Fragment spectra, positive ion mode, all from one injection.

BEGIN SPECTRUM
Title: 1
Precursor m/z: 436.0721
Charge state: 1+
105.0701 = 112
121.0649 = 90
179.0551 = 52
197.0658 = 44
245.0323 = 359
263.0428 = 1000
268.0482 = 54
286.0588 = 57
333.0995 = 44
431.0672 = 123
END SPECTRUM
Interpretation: Ranked ion formulas (unconfirmed): C16H22NO9S2+ 0.86. If C16H22NO9S2+: peaks explained: 333.0995 C14H21O7S+, 286.0588 C8H16NO8S+, 268.0482 C8H14NO7S+, 263.0428 C6H15O9S+, 245.0323 C6H13O8S+, 121.0649 C8H9O+, 105.0701 C8H9+. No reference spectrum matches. Retention 1.5 min.

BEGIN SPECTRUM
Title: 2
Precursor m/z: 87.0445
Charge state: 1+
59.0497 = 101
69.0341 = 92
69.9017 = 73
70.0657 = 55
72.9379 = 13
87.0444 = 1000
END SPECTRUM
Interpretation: Losses from the precursor: H2O to 69.0341, CO to 59.0497. Fragments with one fitting formula: 69.0341 C4H5O+, 59.0497 C3H7O+. No formula scored well. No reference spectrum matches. Retention 1.6 min.

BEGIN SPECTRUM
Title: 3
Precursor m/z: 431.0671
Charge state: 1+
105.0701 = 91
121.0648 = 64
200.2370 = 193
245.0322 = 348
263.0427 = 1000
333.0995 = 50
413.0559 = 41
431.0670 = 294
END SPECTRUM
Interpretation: Fragments with one fitting formula: 121.0648 C8H9O+, 105.0701 C8H9+. Ranked ion formulas (unconfirmed): C21H16N2NaO5S+ 0.27; C17H20ClN2O7S+ 0.17. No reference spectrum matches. Retention 1.6 min.

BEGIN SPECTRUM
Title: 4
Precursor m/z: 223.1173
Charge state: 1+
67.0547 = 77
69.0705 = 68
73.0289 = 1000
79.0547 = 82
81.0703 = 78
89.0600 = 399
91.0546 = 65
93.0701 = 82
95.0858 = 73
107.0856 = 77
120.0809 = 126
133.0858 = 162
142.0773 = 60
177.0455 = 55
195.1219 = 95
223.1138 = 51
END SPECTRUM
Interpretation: Ranked ion formulas (unconfirmed): C9H19O6+ 0.79. The first would be C9H18O6 as [M+H]+. If C9H19O6+: fragments: 107.0856 C8H11+, 95.0858 C7H11+, 93.0701 C7H9+, 91.0546 C7H7+, 89.0600 C4H9O2+, 81.0703 C6H9+, 79.0547 C6H7+, 73.0289 C3H5O2+, 69.0705 C5H9+, 67.0547 C5H7+. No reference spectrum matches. Retention 1.7 min.

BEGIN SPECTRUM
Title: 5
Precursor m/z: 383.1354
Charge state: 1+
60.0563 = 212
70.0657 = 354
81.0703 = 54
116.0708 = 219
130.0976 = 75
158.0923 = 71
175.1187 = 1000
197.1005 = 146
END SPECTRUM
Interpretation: Fragments with one fitting formula: 158.0923 C6H12N3O2+, 130.0976 C5H12N3O+, 116.0708 C5H10NO2+, 81.0703 C6H9+, 70.0657 C4H8N+. Often a marker: 70.0657 (proline immonium); isomers are possible. No formula scored well. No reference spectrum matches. Retention 1.7 min.

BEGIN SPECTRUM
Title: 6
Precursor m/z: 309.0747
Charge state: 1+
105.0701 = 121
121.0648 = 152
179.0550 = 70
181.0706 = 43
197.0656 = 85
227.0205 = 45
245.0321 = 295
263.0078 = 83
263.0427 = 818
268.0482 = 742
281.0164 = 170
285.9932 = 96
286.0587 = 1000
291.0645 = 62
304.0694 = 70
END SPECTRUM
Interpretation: Fragments with one fitting formula: 121.0648 C8H9O+, 105.0701 C8H9+. No formula scored well. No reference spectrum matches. Retention 1.7 min.

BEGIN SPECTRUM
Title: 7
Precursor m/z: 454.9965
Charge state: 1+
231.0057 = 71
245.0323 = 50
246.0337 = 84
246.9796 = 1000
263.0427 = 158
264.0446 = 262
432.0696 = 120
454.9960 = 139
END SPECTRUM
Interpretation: Ranked ion formulas (unconfirmed): C9H14N4NaO12P2+ 0.46. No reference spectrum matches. Retention 1.9 min.

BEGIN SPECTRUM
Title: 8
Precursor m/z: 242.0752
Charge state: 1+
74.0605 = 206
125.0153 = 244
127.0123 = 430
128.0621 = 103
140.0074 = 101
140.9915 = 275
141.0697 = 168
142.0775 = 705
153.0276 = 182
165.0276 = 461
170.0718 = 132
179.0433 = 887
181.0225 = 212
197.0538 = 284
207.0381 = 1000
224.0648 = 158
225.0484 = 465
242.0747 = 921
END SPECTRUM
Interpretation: Losses from the precursor: NH3 to 225.0484, H2O to 224.0648, H2O + NH3 to 207.0381, CH3NO to 197.0538. Fragments with one fitting formula: 141.0697 C11H9+, 74.0605 C3H8NO+. No formula scored well. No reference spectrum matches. Retention 2.0 min.

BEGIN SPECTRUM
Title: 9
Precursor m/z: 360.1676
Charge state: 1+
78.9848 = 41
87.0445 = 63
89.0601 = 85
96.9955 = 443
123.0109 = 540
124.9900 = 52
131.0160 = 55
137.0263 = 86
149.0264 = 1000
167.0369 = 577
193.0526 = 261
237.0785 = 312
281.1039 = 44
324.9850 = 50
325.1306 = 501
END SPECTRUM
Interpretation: Losses from the precursor: H2O + NH3 to 325.1306. Fragments with one fitting formula: 89.0601 C4H9O2+, 87.0445 C4H7O2+. No formula scored well. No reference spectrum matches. Retention 2.1 min.

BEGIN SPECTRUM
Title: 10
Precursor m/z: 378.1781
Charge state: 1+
81.0339 = 74 <C5H5O+>
89.0601 = 114 <C4H9O2+>
96.9955 = 367 <CH5O3S+>
123.0108 = 540 <C3H7O3S+>
124.9899 = 69 <C2H5O4S+>
131.0158 = 73 <C5H7O2S+>
137.0266 = 82 <C4H9O3S+>
149.0264 = 1000 <C5H9O3S+>
167.0368 = 625
169.9856 = 313
193.0527 = 255 <C7H13O4S+>
195.1225 = 48 <C8H19O5+>
196.1262 = 41
231.0054 = 74
237.0782 = 330
237.1125 = 77
281.1038 = 62
325.1305 = 555 <C13H25O7S+>
END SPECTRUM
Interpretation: Tentative composition C13H32NO9S+. Retention 2.1 min.

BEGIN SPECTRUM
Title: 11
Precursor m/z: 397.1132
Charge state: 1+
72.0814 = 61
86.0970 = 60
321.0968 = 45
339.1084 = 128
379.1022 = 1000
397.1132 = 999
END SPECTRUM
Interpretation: Fragments with one fitting formula: 86.0970 C5H12N+, 72.0814 C4H10N+. No formula scored well. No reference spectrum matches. Retention 2.1 min.

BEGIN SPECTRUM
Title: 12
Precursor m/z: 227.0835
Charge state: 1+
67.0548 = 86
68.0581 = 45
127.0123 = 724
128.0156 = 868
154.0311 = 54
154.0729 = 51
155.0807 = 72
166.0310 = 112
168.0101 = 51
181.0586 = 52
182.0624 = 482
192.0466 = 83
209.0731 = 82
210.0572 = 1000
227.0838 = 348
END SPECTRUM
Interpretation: Probably not a sample metabolite as such: iron adduct ion, FeC9H19N2O+. Retention 2.2 min.

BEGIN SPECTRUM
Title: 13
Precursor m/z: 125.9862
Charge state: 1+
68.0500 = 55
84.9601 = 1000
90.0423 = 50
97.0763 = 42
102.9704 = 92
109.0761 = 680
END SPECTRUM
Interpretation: No formula scored well. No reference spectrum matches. Retention 2.3 min.

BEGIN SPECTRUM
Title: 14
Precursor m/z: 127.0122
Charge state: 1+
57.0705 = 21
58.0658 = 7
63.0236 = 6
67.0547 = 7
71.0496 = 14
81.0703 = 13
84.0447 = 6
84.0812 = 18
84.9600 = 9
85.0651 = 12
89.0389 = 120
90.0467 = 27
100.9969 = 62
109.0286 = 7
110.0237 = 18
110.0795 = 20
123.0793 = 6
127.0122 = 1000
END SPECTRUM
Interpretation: No formula scored well. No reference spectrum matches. Retention 2.4 min.

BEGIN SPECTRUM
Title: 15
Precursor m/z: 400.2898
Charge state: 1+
55.0549 = 98 <C4H7+>
57.0705 = 142 <C4H9+>
70.0657 = 129
72.0813 = 70
84.0812 = 72
89.0601 = 1000 <C4H9O2+>
97.0288 = 57 <C5H5O2+>
101.0963 = 96 <C6H13O+>
110.0715 = 114
112.1123 = 47
133.0858 = 423
136.0616 = 75
145.1222 = 185 <C8H17O2+>
177.1120 = 168
189.1480 = 99 <C10H21O3+>
251.0962 = 69
327.2007 = 69 <C14H31O8+>
383.2628 = 245 <C18H39O8+>
END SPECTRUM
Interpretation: [M+NH4]+ of C18H38O8; best candidate, uncertain: CCCCOCCOCCOCCOCCOCCOCCOCCO. Retention 2.4 min.
Structure candidates for C18H38O8 [M+NH4]+, most likely first: CCCCOCCOCCOCCOCCOCCOCCOCCO 69%; none of these 31%

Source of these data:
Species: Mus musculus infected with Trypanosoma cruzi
Instrument: q-exactive plus
Treatment: Trypanosoma cruzi infection
Health: chronic Chagas disease
Material: left ventricle, inner wall
Title: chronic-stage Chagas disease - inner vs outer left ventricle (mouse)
Keywords: Chagas disease, chronic-stage, mouse model, chemical cartography, left ventricle, spatial mapping
MassIVE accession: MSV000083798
